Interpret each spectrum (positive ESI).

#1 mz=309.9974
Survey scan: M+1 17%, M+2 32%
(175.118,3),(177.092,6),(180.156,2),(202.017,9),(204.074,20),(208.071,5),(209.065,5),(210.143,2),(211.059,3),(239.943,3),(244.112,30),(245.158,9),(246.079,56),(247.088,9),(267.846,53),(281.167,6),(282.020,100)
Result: Reads as inorganic or metal-containing ion. A better scan would help confirm this. (p = 0.78). tR 55.4 min. Collision energy 35.

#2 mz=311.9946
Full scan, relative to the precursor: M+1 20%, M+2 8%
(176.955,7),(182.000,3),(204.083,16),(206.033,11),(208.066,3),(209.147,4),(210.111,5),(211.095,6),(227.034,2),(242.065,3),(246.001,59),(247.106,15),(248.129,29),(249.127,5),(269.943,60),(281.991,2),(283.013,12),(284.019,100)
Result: Reads as inorganic or metal-containing ion. A better scan would help confirm this. (p = 0.78). tR 55.4 min. Collision energy 35.

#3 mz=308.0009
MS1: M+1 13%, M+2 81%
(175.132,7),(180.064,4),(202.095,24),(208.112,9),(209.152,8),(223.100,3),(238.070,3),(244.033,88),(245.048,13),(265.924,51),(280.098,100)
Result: Reads as inorganic or metal-containing ion. A better scan would help confirm this. (p = 0.78). tR 55.4 min. Collision energy 35.

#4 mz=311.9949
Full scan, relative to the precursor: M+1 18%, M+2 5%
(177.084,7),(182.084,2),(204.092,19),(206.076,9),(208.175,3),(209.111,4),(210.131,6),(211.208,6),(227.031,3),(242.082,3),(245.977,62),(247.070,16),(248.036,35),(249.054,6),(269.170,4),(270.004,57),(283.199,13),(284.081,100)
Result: Reads as inorganic or metal-containing ion. A better scan would help confirm this. (p = 0.78). tR 55.4 min. Collision energy 35.

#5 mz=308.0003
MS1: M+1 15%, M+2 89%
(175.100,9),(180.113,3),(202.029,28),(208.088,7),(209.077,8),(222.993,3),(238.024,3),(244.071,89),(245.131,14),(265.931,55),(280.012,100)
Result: Reads as inorganic or metal-containing ion. A better scan would help confirm this. (p = 0.78). tR 55.4 min. Collision energy 35.

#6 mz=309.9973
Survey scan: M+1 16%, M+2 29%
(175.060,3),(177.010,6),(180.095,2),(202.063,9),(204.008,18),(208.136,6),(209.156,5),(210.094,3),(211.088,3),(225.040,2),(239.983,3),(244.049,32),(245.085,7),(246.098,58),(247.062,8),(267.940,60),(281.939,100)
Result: Reads as inorganic or metal-containing ion. A better scan would help confirm this. (p = 0.78). tR 55.4 min. Collision energy 35.

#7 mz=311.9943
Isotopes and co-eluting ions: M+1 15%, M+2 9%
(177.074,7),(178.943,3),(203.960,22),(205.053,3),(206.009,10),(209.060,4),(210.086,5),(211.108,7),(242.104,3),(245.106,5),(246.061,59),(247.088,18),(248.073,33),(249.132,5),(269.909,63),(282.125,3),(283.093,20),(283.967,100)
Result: Reads as inorganic or metal-containing ion. A better scan would help confirm this. (p = 0.78). tR 55.4 min. Collision energy 35.

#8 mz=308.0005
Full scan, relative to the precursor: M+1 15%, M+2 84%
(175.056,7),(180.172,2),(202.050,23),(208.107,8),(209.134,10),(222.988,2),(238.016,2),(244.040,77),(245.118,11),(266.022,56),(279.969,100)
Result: Reads as inorganic or metal-containing ion. A better scan would help confirm this. (p = 0.78). tR 55.5 min. Collision energy 35.

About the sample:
Species named by the depositors: Brassica oleracea var. capitata
Mass spectrometer: LTQ-FT (Thermo Fisher Scientific)
Sample metadata: tissue: leaf; organism: Brassica oleracea var. capitata; cultivar: Satsuki Jouou
Project: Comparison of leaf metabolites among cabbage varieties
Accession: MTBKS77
